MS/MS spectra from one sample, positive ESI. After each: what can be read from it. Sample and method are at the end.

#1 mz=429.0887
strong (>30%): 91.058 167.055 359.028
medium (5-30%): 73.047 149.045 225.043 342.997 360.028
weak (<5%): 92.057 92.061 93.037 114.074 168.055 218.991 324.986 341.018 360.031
Likely siloxane background ion. Estimated probability 0.95. tR 1301 s.

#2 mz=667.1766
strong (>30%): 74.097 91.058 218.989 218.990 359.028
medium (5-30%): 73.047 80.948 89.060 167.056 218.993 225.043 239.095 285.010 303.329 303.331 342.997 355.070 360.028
Not annotated. tR 1308 s.

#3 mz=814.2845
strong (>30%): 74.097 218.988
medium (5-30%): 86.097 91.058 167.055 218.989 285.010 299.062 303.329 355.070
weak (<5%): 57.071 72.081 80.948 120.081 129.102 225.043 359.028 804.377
Not annotated. tR 1309 s.

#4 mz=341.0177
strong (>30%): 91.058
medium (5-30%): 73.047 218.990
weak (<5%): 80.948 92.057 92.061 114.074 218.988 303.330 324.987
Likely metal adduct ion. Estimated probability 0.82. tR 1311 s.

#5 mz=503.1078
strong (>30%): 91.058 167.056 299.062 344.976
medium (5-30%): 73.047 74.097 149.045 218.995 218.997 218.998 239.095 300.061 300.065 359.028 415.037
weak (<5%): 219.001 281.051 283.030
Likely siloxane background ion. Estimated probability 0.95. tR 1316 s.

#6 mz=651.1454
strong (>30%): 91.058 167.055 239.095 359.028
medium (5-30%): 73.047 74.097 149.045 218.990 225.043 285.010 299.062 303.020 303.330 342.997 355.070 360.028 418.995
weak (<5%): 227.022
Likely siloxane background ion. Estimated probability 0.95. tR 1318 s.

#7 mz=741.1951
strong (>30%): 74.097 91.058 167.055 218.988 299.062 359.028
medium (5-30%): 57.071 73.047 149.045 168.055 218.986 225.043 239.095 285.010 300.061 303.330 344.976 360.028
Likely siloxane background ion. Estimated probability 0.95. tR 1325 s.

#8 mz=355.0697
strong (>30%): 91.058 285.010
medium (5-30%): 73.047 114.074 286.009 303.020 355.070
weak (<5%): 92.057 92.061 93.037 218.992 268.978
Likely siloxane background ion. Estimated probability 0.95. tR 1328 s.

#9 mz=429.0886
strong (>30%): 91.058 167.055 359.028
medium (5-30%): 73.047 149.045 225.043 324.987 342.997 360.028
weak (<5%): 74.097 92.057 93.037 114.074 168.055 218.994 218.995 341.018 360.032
Likely siloxane background ion. Estimated probability 0.95. tR 1332 s.

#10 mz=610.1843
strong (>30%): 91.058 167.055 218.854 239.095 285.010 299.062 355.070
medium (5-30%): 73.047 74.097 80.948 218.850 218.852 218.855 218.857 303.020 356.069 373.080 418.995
Likely siloxane background ion. Estimated probability 0.95. tR 1333 s.

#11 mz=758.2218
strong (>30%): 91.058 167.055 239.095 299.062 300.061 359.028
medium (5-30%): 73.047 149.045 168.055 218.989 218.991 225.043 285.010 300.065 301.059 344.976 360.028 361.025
Likely siloxane background ion. Estimated probability 0.95. tR 1339 s.

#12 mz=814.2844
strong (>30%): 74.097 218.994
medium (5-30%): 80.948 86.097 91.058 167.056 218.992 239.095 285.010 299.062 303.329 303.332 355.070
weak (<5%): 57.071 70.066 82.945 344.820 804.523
Unassigned. tR 1352 s.

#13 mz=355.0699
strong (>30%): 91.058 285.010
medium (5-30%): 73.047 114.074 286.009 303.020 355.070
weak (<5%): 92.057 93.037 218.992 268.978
Likely siloxane background ion. Estimated probability 0.95. tR 1358 s.

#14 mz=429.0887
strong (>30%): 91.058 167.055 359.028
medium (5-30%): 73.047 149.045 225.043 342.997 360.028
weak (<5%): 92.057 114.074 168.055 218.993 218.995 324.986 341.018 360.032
Likely siloxane background ion. Estimated probability 0.95. tR 1363 s.

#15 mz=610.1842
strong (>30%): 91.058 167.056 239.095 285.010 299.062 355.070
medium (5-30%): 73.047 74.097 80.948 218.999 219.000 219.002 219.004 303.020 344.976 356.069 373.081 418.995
Likely siloxane background ion. Estimated probability 0.95. tR 1364 s.

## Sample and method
Mass spectrometer: Q Exactive HF
Study design: Top-down proteomics of venoms from twelve Turkish viper species. Each venom was analysed native and after reduction with TCEP to characterise venom proteoforms including disulfide-bonded ones.
Run type: blank
Study: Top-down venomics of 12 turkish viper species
